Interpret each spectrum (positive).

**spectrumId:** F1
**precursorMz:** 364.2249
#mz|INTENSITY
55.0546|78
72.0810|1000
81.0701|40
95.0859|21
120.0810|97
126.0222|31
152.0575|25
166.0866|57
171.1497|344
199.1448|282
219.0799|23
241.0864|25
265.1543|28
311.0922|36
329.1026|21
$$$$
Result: [M+H]+ of C19H29N3O4; probably Val-Val-Phe, CC(C)C(N)C(=O)NC(C(=O)NC(Cc1ccccc1)C(=O)O)C(C)C or a near isomer. Elutes at 250 s.
Ranked candidates for C19H29N3O4 [M+H]+: 74% Val-Val-Phe, CC(C)C(N)C(=O)NC(C(=O)NC(Cc1ccccc1)C(=O)O)C(C)C; 26% not listed
Peak assignments: m/z 55.0546 C4H7+; m/z 72.0810 C4H10N+; m/z 81.0701 C6H9+; m/z 120.0810 C8H10N+; m/z 166.0866 C9H12NO2+; m/z 171.1497 C9H19N2O+; m/z 199.1448 C10H19N2O2+

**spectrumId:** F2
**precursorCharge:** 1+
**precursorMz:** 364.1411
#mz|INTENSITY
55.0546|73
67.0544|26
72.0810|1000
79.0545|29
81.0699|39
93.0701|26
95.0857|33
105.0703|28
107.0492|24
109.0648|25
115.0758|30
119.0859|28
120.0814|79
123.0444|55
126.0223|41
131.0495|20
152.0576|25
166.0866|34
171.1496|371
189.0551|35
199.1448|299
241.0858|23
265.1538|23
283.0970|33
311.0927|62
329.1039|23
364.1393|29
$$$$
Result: Ion formula probably C15H26NO7S+. This scan alone may not settle the call. Elutes at 251 s.
Ranked candidates for C15H25NO7S [M+H]+: 11% NC(CSC(CC(=O)CCCCCCCC(=O)O)C(=O)O)C(=O)O (in silico); 89% not listed
Peak assignments: m/z 55.0546 C4H7+; m/z 72.0810 C4H10N+; m/z 120.0814 C8H10N+; m/z 123.0444 C7H7O2+; m/z 126.0223 C2H8NO3S+; m/z 311.0927 C15H19O5S+; m/z 364.1393 precursor

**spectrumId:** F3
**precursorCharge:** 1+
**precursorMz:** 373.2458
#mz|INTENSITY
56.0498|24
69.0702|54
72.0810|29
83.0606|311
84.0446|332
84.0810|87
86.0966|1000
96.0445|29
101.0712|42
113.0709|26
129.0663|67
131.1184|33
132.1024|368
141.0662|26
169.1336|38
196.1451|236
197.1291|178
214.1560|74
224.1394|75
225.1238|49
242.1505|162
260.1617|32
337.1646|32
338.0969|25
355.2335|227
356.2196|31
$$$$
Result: Tentatively Gln-Leu-Ile, CCC(C)C(NC(=O)C(CC(C)C)NC(=O)C(N)CCC(N)=O)C(=O)O or a related isomer (C17H32N4O5, [M+H]+). Elutes at 246 s.
Ranked candidates for C17H32N4O5 [M+H]+: 8% Gln-Ile-Leu, CCC(C)C(NC(=O)C(N)CCC(N)=O)C(=O)NC(CC(C)C)C(=O)O; 5% Gln-Leu-Ile, CCC(C)C(NC(=O)C(CC(C)C)NC(=O)C(N)CCC(N)=O)C(=O)O; 5% Gln-Leu-Leu, CC(C)CC(NC(=O)C(CC(C)C)NC(=O)C(N)CCC(N)=O)C(=O)O; 82% not listed
Peak assignments: m/z 69.0702 C5H9+; m/z 83.0606 C4H7N2+; m/z 84.0446 C4H6NO+; m/z 84.0810 C5H10N+; m/z 86.0966 C5H12N+; m/z 101.0712 C4H9N2O+; m/z 129.0663 C5H9N2O2+; m/z 132.1024 C6H14NO2+; m/z 196.1451 C10H18N3O+; m/z 197.1291 C10H17N2O2+; m/z 214.1560 C10H20N3O2+; m/z 224.1394 C11H18N3O2+; m/z 225.1238 C11H17N2O3+; m/z 242.1505 C11H20N3O3+; m/z 355.2335 C17H31N4O4+

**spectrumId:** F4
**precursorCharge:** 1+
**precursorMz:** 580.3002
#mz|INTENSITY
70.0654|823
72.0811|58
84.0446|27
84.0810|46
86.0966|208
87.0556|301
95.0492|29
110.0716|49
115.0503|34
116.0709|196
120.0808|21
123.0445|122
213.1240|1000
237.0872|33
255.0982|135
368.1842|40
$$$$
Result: Small ions: 116.0709 C5H10NO2+, 87.0556 C3H7N2O+, 86.0966 C5H12N+, 72.0811 C4H10N+, 70.0654 C4H8N+. Possible markers: 86.0966 (leucine or isoleucine immonium), 70.0654 (proline immonium). No confident formula. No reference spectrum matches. Elutes at 252 s.

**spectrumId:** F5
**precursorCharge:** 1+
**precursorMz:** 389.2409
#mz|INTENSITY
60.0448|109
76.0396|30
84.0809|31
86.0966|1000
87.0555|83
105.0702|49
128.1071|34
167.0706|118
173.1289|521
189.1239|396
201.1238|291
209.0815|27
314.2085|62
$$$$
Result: Likely formula C17H32N4O6 ([M+H]+, ion C17H33N4O6+). Class: Polypeptides. Elutes at 243 s.
Peak assignments: m/z 60.0448 C2H6NO+; m/z 86.0966 C5H12N+; m/z 87.0555 C3H7N2O+; m/z 105.0702 C8H9+; m/z 167.0706 C9H11O3+; m/z 173.1289 C8H17N2O2+; m/z 189.1239 C8H17N2O3+; m/z 201.1238 C9H17N2O3+; m/z 314.2085 C15H28N3O4+

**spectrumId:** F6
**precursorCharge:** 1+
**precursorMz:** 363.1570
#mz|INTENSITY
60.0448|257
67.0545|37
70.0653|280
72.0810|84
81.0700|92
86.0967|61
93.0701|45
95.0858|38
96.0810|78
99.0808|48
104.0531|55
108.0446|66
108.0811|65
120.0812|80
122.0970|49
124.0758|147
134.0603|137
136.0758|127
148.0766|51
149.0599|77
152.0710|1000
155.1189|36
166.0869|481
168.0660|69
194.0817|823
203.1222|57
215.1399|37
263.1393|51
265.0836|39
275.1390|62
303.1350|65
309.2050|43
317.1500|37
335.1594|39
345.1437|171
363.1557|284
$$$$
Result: Likely formula C18H22N2O6 ([M+H]+, ion C18H23N2O6+). Elutes at 247 s.
Peak assignments: m/z 60.0448 C2H6NO+; m/z 70.0653 C4H8N+; m/z 72.0810 C4H10N+; m/z 81.0700 C6H9+; m/z 86.0967 C5H12N+; m/z 93.0701 C7H9+; m/z 96.0810 C6H10N+; m/z 99.0808 C6H11O+; m/z 108.0446 C6H6NO+; m/z 108.0811 C7H10N+; m/z 120.0812 C8H10N+; m/z 122.0970 C8H12N+; m/z 124.0758 C7H10NO+; m/z 134.0603 C8H8NO+; m/z 136.0758 C8H10NO+; m/z 148.0766 C9H10NO+; m/z 149.0599 C9H9O2+; m/z 152.0710 C8H10NO2+; m/z 166.0869 C9H12NO2+; m/z 168.0660 C8H10NO3+; m/z 194.0817 C10H12NO3+; m/z 263.1393 C14H19N2O3+; m/z 275.1390 C15H19N2O3+; m/z 303.1350 C16H19N2O4+; m/z 345.1437 C18H21N2O5+; m/z 363.1557 precursor

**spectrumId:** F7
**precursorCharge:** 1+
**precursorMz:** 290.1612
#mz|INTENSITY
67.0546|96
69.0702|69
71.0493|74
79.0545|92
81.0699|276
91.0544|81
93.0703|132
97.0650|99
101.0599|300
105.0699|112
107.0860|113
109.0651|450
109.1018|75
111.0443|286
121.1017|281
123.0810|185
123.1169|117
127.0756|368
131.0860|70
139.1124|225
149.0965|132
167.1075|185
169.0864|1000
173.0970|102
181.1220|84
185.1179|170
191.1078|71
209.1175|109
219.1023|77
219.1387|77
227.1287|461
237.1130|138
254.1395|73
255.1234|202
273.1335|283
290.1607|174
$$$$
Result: Likely formula C13H20O6 ([M+NH4]+, ion C13H24NO6+). Elutes at 252 s.
Peak assignments: m/z 67.0546 C5H7+; m/z 69.0702 C5H9+; m/z 71.0493 C4H7O+; m/z 79.0545 C6H7+; m/z 81.0699 C6H9+; m/z 91.0544 C7H7+; m/z 93.0703 C7H9+; m/z 97.0650 C6H9O+; m/z 101.0599 C5H9O2+; m/z 105.0699 C8H9+; m/z 107.0860 C8H11+; m/z 109.0651 C7H9O+; m/z 109.1018 C8H13+; m/z 111.0443 C6H7O2+; m/z 121.1017 C9H13+; m/z 123.0810 C8H11O+; m/z 123.1169 C9H15+; m/z 127.0756 C7H11O2+; m/z 131.0860 C10H11+; m/z 139.1124 C9H15O+; m/z 149.0965 C10H13O+; m/z 167.1075 C10H15O2+; m/z 169.0864 C9H13O3+; m/z 173.0970 C12H13O+; m/z 181.1220 C11H17O2+; m/z 185.1179 C10H17O3+; m/z 191.1078 C12H15O2+; m/z 209.1175 C12H17O3+; m/z 219.1023 C13H15O3+; m/z 227.1287 C12H19O4+; m/z 237.1130 C13H17O4+; m/z 254.1395 C13H20NO4+; m/z 255.1234 C13H19O5+; m/z 273.1335 C13H21O6+; m/z 290.1607 precursor

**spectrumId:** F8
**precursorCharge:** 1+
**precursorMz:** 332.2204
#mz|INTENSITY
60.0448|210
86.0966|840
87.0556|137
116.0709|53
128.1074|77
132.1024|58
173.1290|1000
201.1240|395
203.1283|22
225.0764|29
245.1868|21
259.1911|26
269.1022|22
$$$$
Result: Tentatively Ser-Ile-Leu, CCC(C)C(NC(=O)C(N)CO)C(=O)NC(CC(C)C)C(=O)O or a related isomer (C15H29N3O5, [M+H]+). Elutes at 249 s.
Ranked candidates for C15H29N3O5 [M+H]+: 16% Ser-Ile-Ile, CCC(C)C(NC(=O)C(NC(=O)C(N)CO)C(C)CC)C(=O)O; 10% Ser-Ile-Leu, CCC(C)C(NC(=O)C(N)CO)C(=O)NC(CC(C)C)C(=O)O; 4% Ser-Leu-Leu, CC(C)CC(NC(=O)C(CC(C)C)NC(=O)C(N)CO)C(=O)O; 4% Ser-Leu-Ile, CCC(C)C(NC(=O)C(CC(C)C)NC(=O)C(N)CO)C(=O)O; 66% not listed
Peak assignments: m/z 60.0448 C2H6NO+; m/z 86.0966 C5H12N+; m/z 87.0556 C3H7N2O+; m/z 116.0709 C5H10NO2+; m/z 128.1074 C7H14NO+; m/z 132.1024 C6H14NO2+; m/z 173.1290 C8H17N2O2+; m/z 201.1240 C9H17N2O3+

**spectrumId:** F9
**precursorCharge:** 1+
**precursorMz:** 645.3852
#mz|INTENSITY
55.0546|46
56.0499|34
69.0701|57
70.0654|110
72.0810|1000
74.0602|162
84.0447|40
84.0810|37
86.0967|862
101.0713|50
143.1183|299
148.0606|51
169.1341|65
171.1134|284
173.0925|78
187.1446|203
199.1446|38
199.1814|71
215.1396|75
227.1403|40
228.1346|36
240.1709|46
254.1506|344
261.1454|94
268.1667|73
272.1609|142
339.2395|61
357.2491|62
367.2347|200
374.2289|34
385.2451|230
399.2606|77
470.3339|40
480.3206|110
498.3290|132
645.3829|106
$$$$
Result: Likely formula C29H52N6O10 ([M+H]+, ion C29H53N6O10+). Elutes at 244 s.
Peak assignments: m/z 55.0546 C4H7+; m/z 69.0701 C5H9+; m/z 70.0654 C4H8N+; m/z 72.0810 C4H10N+; m/z 74.0602 C3H8NO+; m/z 86.0967 C5H12N+; m/z 101.0713 C4H9N2O+; m/z 143.1183 C7H15N2O+; m/z 148.0606 C5H10NO4+; m/z 169.1341 C9H17N2O+; m/z 171.1134 C8H15N2O2+; m/z 173.0925 C7H13N2O3+; m/z 187.1446 C9H19N2O2+; m/z 199.1814 C11H23N2O+; m/z 215.1396 C10H19N2O3+; m/z 227.1403 C11H19N2O3+; m/z 240.1709 C12H22N3O2+; m/z 254.1506 C12H20N3O3+; m/z 268.1667 C13H22N3O3+; m/z 272.1609 C12H22N3O4+; m/z 645.3829 precursor

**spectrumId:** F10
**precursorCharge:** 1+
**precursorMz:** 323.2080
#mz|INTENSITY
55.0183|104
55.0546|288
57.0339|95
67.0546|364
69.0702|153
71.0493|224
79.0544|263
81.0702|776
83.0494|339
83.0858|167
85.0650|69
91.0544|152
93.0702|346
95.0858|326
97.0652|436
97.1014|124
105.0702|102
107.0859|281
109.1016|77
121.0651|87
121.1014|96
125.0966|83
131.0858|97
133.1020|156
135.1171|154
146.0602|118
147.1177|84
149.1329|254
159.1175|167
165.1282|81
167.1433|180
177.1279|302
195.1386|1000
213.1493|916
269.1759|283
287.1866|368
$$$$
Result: Tentatively the lipid MG 12:0;O3 (C15H30O7, [M+H]+). Elutes at 251 s.
Peak assignments: m/z 55.0183 C3H3O+; m/z 55.0546 C4H7+; m/z 57.0339 C3H5O+; m/z 67.0546 C5H7+; m/z 69.0702 C5H9+; m/z 71.0493 C4H7O+; m/z 79.0544 C6H7+; m/z 81.0702 C6H9+; m/z 83.0494 C5H7O+; m/z 83.0858 C6H11+; m/z 85.0650 C5H9O+; m/z 91.0544 C7H7+; m/z 93.0702 C7H9+; m/z 95.0858 C7H11+; m/z 97.0652 C6H9O+; m/z 97.1014 C7H13+; m/z 105.0702 C8H9+; m/z 107.0859 C8H11+; m/z 109.1016 C8H13+; m/z 121.0651 C8H9O+; m/z 121.1014 C9H13+; m/z 125.0966 C8H13O+; m/z 131.0858 C10H11+; m/z 133.1020 C10H13+; m/z 135.1171 C10H15+; m/z 147.1177 C11H15+; m/z 149.1329 C11H17+; m/z 159.1175 C12H15+; m/z 165.1282 C11H17O+; m/z 167.1433 C11H19O+; m/z 177.1279 C12H17O+; m/z 195.1386 C12H19O2+; m/z 213.1493 C12H21O3+; m/z 269.1759 C15H25O4+; m/z 287.1866 C15H27O5+

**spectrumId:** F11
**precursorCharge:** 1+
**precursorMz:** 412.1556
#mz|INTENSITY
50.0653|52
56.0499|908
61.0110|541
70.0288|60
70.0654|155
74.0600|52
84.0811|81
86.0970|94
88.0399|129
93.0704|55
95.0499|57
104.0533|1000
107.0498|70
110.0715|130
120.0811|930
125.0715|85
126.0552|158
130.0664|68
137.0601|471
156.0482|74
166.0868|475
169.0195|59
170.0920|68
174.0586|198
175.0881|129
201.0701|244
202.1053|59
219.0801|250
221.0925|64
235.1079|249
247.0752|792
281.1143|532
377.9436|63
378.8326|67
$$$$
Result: [M+H]+ of C18H25N3O6S; probably Met-Asp-Phe, CSCCC(N)C(=O)NC(CC(=O)O)C(=O)NC(Cc1ccccc1)C(=O)O or a near isomer. Elutes at 242 s.
Ranked candidates for C18H25N3O6S [M+H]+: 73% Met-Asp-Phe, CSCCC(N)C(=O)NC(CC(=O)O)C(=O)NC(Cc1ccccc1)C(=O)O; 27% not listed
Peak assignments: m/z 56.0499 C3H6N+; m/z 61.0110 C2H5S+; m/z 70.0288 C3H4NO+; m/z 70.0654 C4H8N+; m/z 74.0600 C3H8NO+; m/z 84.0811 C5H10N+; m/z 86.0970 C5H12N+; m/z 88.0399 C3H6NO2+; m/z 93.0704 C7H9+; m/z 95.0499 C6H7O+; m/z 104.0533 C4H10NS+; m/z 107.0498 C7H7O+; m/z 110.0715 C5H8N3+; m/z 120.0811 C8H10N+; m/z 125.0715 C6H9N2O+; m/z 126.0552 C6H8NO2+; m/z 130.0664 C9H8N+; m/z 137.0601 C8H9O2+; m/z 156.0482 C7H10NOS+; m/z 166.0868 C9H12NO2+; m/z 170.0920 C7H12N3O2+; m/z 174.0586 C7H12NO2S+; m/z 175.0881 C10H11N2O+; m/z 221.0925 C11H13N2O3+; m/z 235.1079 C12H15N2O3+; m/z 281.1143 C13H17N2O5+

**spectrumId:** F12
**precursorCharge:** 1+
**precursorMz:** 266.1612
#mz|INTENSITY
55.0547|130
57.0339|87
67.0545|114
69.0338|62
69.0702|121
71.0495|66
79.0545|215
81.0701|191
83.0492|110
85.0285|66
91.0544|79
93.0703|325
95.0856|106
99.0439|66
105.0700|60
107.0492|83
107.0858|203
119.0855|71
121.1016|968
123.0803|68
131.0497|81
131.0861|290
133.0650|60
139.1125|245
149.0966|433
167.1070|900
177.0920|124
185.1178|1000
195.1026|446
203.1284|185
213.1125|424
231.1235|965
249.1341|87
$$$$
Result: Tentatively the lipid MG 8:1;O2 (C11H20O6, [M+NH4]+). This scan alone may not settle the call. Elutes at 245 s.
Peak assignments: m/z 55.0547 C4H7+; m/z 57.0339 C3H5O+; m/z 67.0545 C5H7+; m/z 69.0338 C4H5O+; m/z 69.0702 C5H9+; m/z 71.0495 C4H7O+; m/z 79.0545 C6H7+; m/z 81.0701 C6H9+; m/z 83.0492 C5H7O+; m/z 85.0285 C4H5O2+; m/z 91.0544 C7H7+; m/z 93.0703 C7H9+; m/z 95.0856 C7H11+; m/z 99.0439 C5H7O2+; m/z 105.0700 C8H9+; m/z 107.0492 C7H7O+; m/z 107.0858 C8H11+; m/z 119.0855 C9H11+; m/z 121.1016 C9H13+; m/z 123.0803 C8H11O+; m/z 131.0497 C9H7O+; m/z 131.0861 C10H11+; m/z 133.0650 C9H9O+; m/z 139.1125 C9H15O+; m/z 149.0966 C10H13O+; m/z 167.1070 C10H15O2+; m/z 177.0920 C11H13O2+; m/z 185.1178 C10H17O3+; m/z 195.1026 C11H15O3+; m/z 203.1284 C10H19O4+; m/z 213.1125 C11H17O4+; m/z 231.1235 C11H19O5+; m/z 249.1341 C11H21O6+

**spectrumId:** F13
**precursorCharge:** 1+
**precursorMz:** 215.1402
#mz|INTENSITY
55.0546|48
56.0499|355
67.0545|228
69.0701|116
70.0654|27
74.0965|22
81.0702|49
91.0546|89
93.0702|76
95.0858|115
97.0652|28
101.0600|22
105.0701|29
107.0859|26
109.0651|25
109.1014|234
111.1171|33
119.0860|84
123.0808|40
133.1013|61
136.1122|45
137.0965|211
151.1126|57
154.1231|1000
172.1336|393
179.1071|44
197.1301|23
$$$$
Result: [M+H]+ of C10H18N2O3, probably Dethiobiotin, CC1NC(=O)NC1CCCCCC(=O)O. Elutes at 242 s.
Ranked candidates for C10H18N2O3 [M+H]+: 76% Dethiobiotin, CC1NC(=O)NC1CCCCCC(=O)O; 24% not listed
Peak assignments: m/z 55.0546 C4H7+; m/z 56.0499 C3H6N+; m/z 67.0545 C5H7+; m/z 69.0701 C5H9+; m/z 81.0702 C6H9+; m/z 91.0546 C7H7+; m/z 93.0702 C7H9+; m/z 95.0858 C7H11+; m/z 109.1014 C8H13+; m/z 119.0860 C9H11+; m/z 136.1122 C9H14N+; m/z 137.0965 C9H13O+; m/z 154.1231 C9H16NO+; m/z 172.1336 C9H18NO2+

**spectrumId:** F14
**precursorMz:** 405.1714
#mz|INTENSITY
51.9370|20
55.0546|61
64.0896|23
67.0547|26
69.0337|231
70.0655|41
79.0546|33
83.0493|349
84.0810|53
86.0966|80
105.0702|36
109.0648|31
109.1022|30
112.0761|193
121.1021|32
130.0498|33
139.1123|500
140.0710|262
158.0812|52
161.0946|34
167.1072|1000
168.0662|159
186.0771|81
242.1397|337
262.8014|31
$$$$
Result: Small ions: 86.0966 C5H12N+, 84.0810 C5H10N+, 55.0546 C4H7+. No confident formula. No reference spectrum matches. Elutes at 250 s.

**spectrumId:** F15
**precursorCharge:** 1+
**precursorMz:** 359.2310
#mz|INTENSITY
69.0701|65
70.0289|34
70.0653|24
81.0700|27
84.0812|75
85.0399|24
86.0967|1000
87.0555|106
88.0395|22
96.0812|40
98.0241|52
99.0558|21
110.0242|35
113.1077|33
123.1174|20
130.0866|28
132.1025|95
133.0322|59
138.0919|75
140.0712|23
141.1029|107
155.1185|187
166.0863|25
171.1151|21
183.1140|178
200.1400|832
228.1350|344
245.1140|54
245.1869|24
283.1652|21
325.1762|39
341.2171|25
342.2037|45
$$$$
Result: Tentatively Asn-Leu-Ile, CCC(C)C(NC(=O)C(CC(C)C)NC(=O)C(N)CC(N)=O)C(=O)O or a related isomer (C16H30N4O5, [M+H]+). Elutes at 248 s.
Peak assignments: m/z 69.0701 C5H9+; m/z 84.0812 C5H10N+; m/z 86.0967 C5H12N+; m/z 87.0555 C3H7N2O+; m/z 98.0241 C4H4NO2+; m/z 132.1025 C6H14NO2+; m/z 138.0919 C8H12NO+; m/z 141.1029 C7H13N2O+; m/z 155.1185 C8H15N2O+; m/z 183.1140 C9H15N2O2+; m/z 200.1400 C9H18N3O2+; m/z 228.1350 C10H18N3O3+; m/z 245.1140 C10H17N2O5+; m/z 342.2037 C16H28N3O5+

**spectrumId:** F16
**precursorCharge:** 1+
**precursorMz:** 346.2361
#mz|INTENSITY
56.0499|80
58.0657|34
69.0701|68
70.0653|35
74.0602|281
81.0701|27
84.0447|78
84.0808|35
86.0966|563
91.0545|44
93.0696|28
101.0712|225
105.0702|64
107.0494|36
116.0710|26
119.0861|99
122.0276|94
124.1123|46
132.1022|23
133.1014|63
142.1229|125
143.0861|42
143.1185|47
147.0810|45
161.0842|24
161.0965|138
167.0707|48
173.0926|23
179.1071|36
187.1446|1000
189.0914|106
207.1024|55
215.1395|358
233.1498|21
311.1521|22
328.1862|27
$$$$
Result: Tentatively Thr-Leu-Ile, CCC(C)C(NC(=O)C(CC(C)C)NC(=O)C(N)C(C)O)C(=O)O or a related isomer (C16H31N3O5, [M+H]+). This scan alone may not settle the call. Elutes at 243 s.
Ranked candidates for C16H31N3O5 [M+H]+: 10% Thr-Ile-Ile, CCC(C)C(NC(=O)C(NC(=O)C(N)C(C)O)C(C)CC)C(=O)O; 6% Thr-Ile-Leu, CCC(C)C(NC(=O)C(N)C(C)O)C(=O)NC(CC(C)C)C(=O)O; 4% Thr-Leu-Ile, CCC(C)C(NC(=O)C(CC(C)C)NC(=O)C(N)C(C)O)C(=O)O; 80% not listed
Peak assignments: m/z 56.0499 C3H6N+; m/z 69.0701 C5H9+; m/z 74.0602 C3H8NO+; m/z 84.0447 C4H6NO+; m/z 86.0966 C5H12N+; m/z 91.0545 C7H7+; m/z 101.0712 C4H9N2O+; m/z 105.0702 C8H9+; m/z 119.0861 C9H11+; m/z 124.1123 C8H14N+; m/z 133.1014 C10H13+; m/z 142.1229 C8H16NO+; m/z 143.0861 C11H11+; m/z 143.1185 C7H15N2O+; m/z 147.0810 C10H11O+; m/z 161.0965 C11H13O+; m/z 167.0707 C9H11O3+; m/z 187.1446 C9H19N2O2+; m/z 189.0914 C12H13O2+; m/z 215.1395 C10H19N2O3+

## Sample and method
Organism or sample type: Mus musculus
Acquired on: Q Exactive
Study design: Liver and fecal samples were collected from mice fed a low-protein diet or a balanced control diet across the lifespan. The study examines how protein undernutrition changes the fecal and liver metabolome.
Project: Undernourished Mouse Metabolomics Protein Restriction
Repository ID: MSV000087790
